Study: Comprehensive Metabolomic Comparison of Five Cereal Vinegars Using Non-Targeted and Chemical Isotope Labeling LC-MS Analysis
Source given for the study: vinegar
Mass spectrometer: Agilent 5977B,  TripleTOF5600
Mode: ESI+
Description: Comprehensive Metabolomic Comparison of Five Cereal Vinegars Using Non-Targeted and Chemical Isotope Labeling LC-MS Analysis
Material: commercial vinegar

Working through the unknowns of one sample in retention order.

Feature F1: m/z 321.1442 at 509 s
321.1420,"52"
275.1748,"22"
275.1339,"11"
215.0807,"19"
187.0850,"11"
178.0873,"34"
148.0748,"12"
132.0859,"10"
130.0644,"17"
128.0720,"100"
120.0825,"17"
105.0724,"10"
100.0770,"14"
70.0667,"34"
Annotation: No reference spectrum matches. Formula: undetermined. Low-mass fragments fit 128.0720 C6H10NO2+, 100.0770 C5H10NO+.

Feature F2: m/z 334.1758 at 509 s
302.1034,"8"
247.0204,"8"
221.0125,"5"
219.1220,"5"
219.1053,"5"
214.0871,"18" [C13H12NO2+]
205.0394,"5"
191.1194,"35" [C11H15N2O+]
163.0759,"9" [C10H11O2+]
162.0943,"8"
120.0795,"100"
116.0714,"45" [C5H10NO2+]
103.0562,"22"
70.0667,"20"
Annotation: C17H24N3O4+; most likely C17H23N3O4 as [M+H]+. No structure assigned.
Candidates for C17H23N3O4 [M+H]+, with the chance of each: Phe-Ala-Pro, CC(NC(=O)C(N)Cc1ccccc1)C(=O)N1CCCC1C(=O)O (20%) | Ala-Phe-Pro, CC(N)C(=O)NC(Cc1ccccc1)C(=O)N1CCCC1C(=O)O (13%) | not listed (67%)

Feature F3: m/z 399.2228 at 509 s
324.1937,"14" [C16H26N3O4+]
296.1993,"15"
226.1343,"6"
211.1073,"8" [C10H15N2O3+]
197.1262,"6" [C5H17N4O4+]
189.1221,"46"
183.1497,"8" [C10H19N2O+]
183.1131,"40" [C9H15N2O2+]
138.0925,"6" [C8H12NO+]
86.0975,"100" [C5H12N+]
84.0466,"10"
72.0813,"18" [C4H10N+]
70.0663,"7" [C4H8N+]
69.0710,"10" [C5H9+]
Annotation: C18H31N4O6+; most likely C18H30N4O6 as [M+H]+. No structure assigned. Likely class: Polypeptides.

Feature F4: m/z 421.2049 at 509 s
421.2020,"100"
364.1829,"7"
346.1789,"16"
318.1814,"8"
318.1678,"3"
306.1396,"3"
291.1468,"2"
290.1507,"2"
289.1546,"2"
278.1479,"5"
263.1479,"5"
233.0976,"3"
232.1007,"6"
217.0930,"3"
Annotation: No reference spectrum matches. Formula: undetermined.

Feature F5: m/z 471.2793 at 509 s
356.2275,"13"
324.1877,"42"
296.1986,"17" [C15H26N3O3+]
261.1470,"58"
243.1307,"19" [C6H19N4O6+]
227.1729,"39"
227.1021,"63" [C10H15N2O4+]
209.0882,"14" [C5H13N4O5+]
199.1782,"41"
183.1110,"37"
148.0604,"53" [C5H10NO4+]
116.0704,"18" [C5H10NO2+]
86.0984,"100"
84.0457,"19" [C4H6NO+]
Annotation: Best ion formula, uncertain: C22H39N4O7+.

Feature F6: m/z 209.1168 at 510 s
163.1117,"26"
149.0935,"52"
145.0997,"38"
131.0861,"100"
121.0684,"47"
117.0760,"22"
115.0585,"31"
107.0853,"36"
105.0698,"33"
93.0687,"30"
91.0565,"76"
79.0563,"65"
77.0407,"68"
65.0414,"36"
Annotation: Ion formula C12H17O3+; adduct and structure open. A better scan would help confirm this. Some main peaks are unassigned, so the spectrum may be mixed.

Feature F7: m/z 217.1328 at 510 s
200.1080,"12" [C13H14NO+]
199.0928,"21"
188.1070,"14" [C12H14NO+]
182.0980,"7" [C13H12N+]
170.0912,"9"
168.0833,"9"
167.0717,"17"
158.0935,"13"
156.0782,"13"
155.0689,"7"
154.0664,"12" [C11H8N+]
144.0807,"100" [C10H10N+]
143.0710,"24"
128.0477,"11"
Annotation: Best ion formula, uncertain: C13H17N2O+. This spectrum alone may not be enough to confirm it.

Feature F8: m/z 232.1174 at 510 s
168.1024,"17" [C9H14NO2+]
158.1199,"22"
157.0758,"22"
144.1027,"41" [C7H14NO2+]
130.0731,"24"
101.0252,"73"
100.0393,"59" [C4H6NO2+]
98.0956,"16" [C6H12N+]
88.0388,"20" [C3H6NO2+]
86.0972,"100" [C5H12N+]
73.0383,"21"
73.0285,"42" [C3H5O2+]
69.0726,"28"
55.0207,"51"
Annotation: C10H18NO5+; most likely C10H17NO5 as [M+H]+. No structure assigned. Likely class: Carboxylic acids and derivatives.
Candidates for C10H17NO5 [M+H]+, with the chance of each: 2-(3-carboxypropanoylamino)-3-methylpentanoic acid, CCC(C)C(NC(=O)CCC(=O)O)C(=O)O (40%) | N-succinyl-leucine, CC(C)CC(NC(=O)CCC(=O)O)C(=O)O (28%) | 2-[(2-acetyloxyacetyl)amino]-3-methylpentanoic acid, CCC(C)C(NC(=O)COC(C)=O)C(=O)O (4%) | not listed (28%)

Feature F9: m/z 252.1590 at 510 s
252.1603,"68" [C14H22NO3+ precursor]
234.1482,"23" [C14H20NO2+]
190.1207,"50"
164.1075,"18" [C10H14NO+]
163.0825,"17"
162.0913,"100" [C10H12NO+]
127.0462,"19"
125.0607,"63" [C7H9O2+]
109.0636,"17"
95.0496,"19" [C6H7O+]
91.0539,"14" [C7H7+]
83.0486,"19" [C5H7O+]
81.0333,"18" [C5H5O+]
79.0567,"20"
Annotation: C14H22NO3+; most likely C14H21NO3 as [M+H]+. No structure assigned.

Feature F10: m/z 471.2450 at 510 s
356.2147,"22"
324.1898,"51"
296.1978,"23" [C15H26N3O3+]
261.1456,"62" [C11H21N2O5+]
243.1340,"15" [C11H19N2O4+]
227.1006,"40"
211.1017,"10"
199.1780,"37"
183.1133,"33" [C9H15N2O2+]
148.0607,"49" [C5H10NO4+]
130.0490,"16"
116.0743,"15"
86.0982,"100"
84.0455,"19" [C4H6NO+]
Annotation: Ion formula C21H35N4O8+; adduct and structure open. Likely class: Polypeptides.

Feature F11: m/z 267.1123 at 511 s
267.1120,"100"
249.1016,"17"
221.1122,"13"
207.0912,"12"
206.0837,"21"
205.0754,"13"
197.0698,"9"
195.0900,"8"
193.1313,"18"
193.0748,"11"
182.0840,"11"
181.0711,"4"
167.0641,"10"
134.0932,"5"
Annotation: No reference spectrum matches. Formula: undetermined. Mass differences fit H2O to 249.1016, C2H4O2 to 207.0912.

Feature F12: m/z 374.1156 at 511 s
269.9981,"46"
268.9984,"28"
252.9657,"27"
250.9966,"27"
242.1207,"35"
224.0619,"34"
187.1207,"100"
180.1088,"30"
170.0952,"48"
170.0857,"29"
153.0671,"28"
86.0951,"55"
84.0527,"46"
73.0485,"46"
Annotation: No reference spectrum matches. Formula: undetermined.

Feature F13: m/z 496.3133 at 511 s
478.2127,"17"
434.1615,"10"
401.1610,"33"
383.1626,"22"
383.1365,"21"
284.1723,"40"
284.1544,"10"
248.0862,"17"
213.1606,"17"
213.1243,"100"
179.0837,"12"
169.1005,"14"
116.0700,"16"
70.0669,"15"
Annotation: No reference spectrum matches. Formula: undetermined. Low-mass fragments fit 116.0700 C5H10NO2+.

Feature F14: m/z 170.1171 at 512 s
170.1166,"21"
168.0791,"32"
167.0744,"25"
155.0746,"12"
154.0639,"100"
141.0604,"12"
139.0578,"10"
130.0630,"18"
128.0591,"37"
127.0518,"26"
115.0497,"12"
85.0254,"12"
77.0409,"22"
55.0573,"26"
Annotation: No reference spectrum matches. Formula: undetermined.

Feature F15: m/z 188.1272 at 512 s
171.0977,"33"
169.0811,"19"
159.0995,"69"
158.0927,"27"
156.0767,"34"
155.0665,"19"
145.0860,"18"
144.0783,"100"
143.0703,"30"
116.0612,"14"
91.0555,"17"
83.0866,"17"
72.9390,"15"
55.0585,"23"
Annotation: Best ion formula, uncertain: C9H18NO3+. This spectrum alone may not be enough to confirm it.

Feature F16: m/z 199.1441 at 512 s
199.1410,"18"
171.1482,"21"
154.1218,"10"
126.1273,"66" [C8H16N+]
113.0353,"8" [C4H5N2O2+]
100.0756,"12" [C5H10NO+]
85.0415,"10"
72.0820,"100" [C4H10N+]
70.0667,"7"
57.0601,"6"
55.0571,"43"
Annotation: C10H19N2O2+; most likely C10H18N2O2 as [M+H]+. No structure assigned. Likely class: Carboxylic acids and derivatives. A better scan would help confirm this.
Candidates for C10H18N2O2 [M+H]+, with the chance of each: 3,6-Diisopropylpiperazine-2,5-dione, CC(C)C1NC(=O)C(C(C)C)NC1=O (24%) | not listed (76%)

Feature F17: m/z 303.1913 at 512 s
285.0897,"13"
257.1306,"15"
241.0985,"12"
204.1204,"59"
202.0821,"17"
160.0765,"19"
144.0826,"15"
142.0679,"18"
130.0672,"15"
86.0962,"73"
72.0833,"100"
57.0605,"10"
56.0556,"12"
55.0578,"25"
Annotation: Best ion formula, uncertain: C14H27N2O5+. A better scan would help confirm this. Some main peaks are unassigned, so the spectrum may be mixed.

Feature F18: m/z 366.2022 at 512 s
366.2015,"10" [C18H28N3O5+ precursor]
201.1229,"19" [C9H17N2O3+]
173.1294,"100" [C8H17N2O2+]
166.0820,"7" [C4H12N3O4+]
129.1008,"5"
128.1069,"15" [C7H14NO+]
120.0806,"11" [C8H10N+]
101.0707,"11" [C4H9N2O+]
74.0621,"8"
72.0825,"17"
Annotation: Tentatively Thr-Val-Phe, CC(C)C(NC(=O)C(N)C(C)O)C(=O)NC(Cc1ccccc1)C(=O)O or a related isomer (C18H27N3O5, [M+H]+). Likely class: Polypeptides.
Candidates for C18H27N3O5 [M+H]+, with the chance of each: Thr-Val-Phe, CC(C)C(NC(=O)C(N)C(C)O)C(=O)NC(Cc1ccccc1)C(=O)O (53%) | not listed (47%)

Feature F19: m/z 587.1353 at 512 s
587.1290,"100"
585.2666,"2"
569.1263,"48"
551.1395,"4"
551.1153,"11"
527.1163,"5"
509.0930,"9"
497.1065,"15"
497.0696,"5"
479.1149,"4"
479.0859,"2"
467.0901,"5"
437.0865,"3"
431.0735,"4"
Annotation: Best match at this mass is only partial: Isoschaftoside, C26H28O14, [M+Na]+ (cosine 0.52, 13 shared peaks). Candidate ion formulas, none certain: C23H27N2O16+ (score 0.45, explains 97%). Mass differences fit H2O to 569.1263, 2 H2O to 551.1153, C6H6 to 509.0930.

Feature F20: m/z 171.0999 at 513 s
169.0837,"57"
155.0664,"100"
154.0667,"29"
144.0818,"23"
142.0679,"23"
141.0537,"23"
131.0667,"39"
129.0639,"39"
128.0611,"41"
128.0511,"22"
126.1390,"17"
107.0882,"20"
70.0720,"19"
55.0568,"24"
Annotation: Ion formula C12H12N+; adduct and structure open. The selected precursor is its M+1 isotope peak.

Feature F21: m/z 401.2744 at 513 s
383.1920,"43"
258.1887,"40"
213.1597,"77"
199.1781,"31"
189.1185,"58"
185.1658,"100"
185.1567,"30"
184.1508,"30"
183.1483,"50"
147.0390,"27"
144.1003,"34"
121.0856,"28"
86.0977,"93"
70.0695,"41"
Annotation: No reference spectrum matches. Formula: undetermined. Low-mass fragments fit 121.0856 C5H13O3+, 86.0977 C5H12N+.

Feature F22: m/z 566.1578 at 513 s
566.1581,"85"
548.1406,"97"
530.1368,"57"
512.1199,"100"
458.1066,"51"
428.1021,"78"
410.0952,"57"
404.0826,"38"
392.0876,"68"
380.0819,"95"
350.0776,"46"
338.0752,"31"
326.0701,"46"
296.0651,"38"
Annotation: Best ion formula, uncertain: C26H29O14+. The selected precursor is its M+1 isotope peak.

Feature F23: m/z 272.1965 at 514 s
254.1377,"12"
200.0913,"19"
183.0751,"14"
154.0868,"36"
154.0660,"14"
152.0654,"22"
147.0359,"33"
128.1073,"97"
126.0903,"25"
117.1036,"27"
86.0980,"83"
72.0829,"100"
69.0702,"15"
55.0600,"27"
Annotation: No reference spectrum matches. Formula: undetermined. Low-mass fragments fit 117.1036 C5H13N2O+, 69.0702 C5H9+.

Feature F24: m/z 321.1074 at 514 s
303.0978,"31" [C15H15N2O5+]
261.0994,"13" [C14H15NO4+•]
257.0955,"32"
233.0908,"30"
215.0829,"41" [C12H11N2O2+]
188.0676,"28"
187.0850,"100"
178.0882,"25"
159.0905,"10"
132.0784,"28"
130.0635,"93"
120.0791,"12"
117.0569,"14" [C8H7N+•]
91.0558,"23"
Annotation: C15H17N2O6+; most likely C15H16N2O6 as [M+H]+. No structure assigned.

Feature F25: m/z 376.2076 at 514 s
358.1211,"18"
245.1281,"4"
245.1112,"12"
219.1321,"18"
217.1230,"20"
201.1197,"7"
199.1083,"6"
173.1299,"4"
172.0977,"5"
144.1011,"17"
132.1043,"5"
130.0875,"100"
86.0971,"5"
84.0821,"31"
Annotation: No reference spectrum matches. Formula: undetermined. Low-mass fragments fit 130.0875 C6H12NO2+, 84.0821 C5H10N+.

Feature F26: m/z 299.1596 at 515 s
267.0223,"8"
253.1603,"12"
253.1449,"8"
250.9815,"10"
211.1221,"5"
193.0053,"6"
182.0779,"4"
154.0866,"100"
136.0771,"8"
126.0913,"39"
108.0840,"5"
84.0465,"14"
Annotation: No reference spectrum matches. Candidate ion formulas, none certain: C14H23N2O5+ (score 0.23, explains 45%). Low-mass fragments fit 136.0771 C8H10NO+.

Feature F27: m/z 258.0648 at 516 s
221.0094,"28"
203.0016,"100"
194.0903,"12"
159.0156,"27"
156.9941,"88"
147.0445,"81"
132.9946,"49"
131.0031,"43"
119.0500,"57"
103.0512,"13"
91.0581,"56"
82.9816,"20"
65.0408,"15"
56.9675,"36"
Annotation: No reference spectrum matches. Formula: undetermined.

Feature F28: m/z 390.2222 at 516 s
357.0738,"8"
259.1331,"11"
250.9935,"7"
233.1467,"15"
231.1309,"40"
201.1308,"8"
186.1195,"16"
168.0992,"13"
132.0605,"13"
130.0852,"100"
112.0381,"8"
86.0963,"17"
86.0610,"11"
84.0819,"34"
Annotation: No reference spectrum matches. Formula: undetermined. Low-mass fragments fit 86.0963 C5H12N+, 86.0610 C4H8NO+, 84.0819 C5H10N+.

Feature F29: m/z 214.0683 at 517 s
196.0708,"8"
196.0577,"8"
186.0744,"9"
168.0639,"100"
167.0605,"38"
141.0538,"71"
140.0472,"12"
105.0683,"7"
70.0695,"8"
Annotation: Best ion formula, uncertain: C12H9N2O2+. The selected precursor is its M+1 isotope peak.
